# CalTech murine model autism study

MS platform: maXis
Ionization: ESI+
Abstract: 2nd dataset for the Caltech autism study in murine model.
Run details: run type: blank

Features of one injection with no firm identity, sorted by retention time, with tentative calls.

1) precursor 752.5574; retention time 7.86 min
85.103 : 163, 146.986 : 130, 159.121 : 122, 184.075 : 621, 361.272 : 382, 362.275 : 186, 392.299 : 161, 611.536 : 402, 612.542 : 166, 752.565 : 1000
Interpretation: Losses from the precursor: C2H8NO4P to 611.536.

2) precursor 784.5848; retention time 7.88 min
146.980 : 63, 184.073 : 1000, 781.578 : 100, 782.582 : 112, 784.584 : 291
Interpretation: C44H83NO8P+; most likely C44H82NO8P as [M+H]+. No structure assigned. Likely class: Glycerophospholipids. Confidence 0.97.
Fragment ions: 184.073 = C5H15NO4P+

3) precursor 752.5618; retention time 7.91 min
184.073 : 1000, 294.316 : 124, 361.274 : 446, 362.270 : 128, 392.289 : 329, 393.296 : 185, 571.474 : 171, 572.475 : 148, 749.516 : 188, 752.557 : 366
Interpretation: Ion formula probably C43H79NO7P+. A better scan would help confirm this. Confidence 0.78.
Fragment ions: 184.073 = C5H15NO4P+; 294.316 = C20H40N+; 361.274 = C23H37O3+; 362.270 = C22H36NO3+; 392.289 = C20H43NO4P+; 393.296 = C24H41O4+; 572.475 = C33H67NO4P+ (loss of C10H12O3); 752.557 = precursor
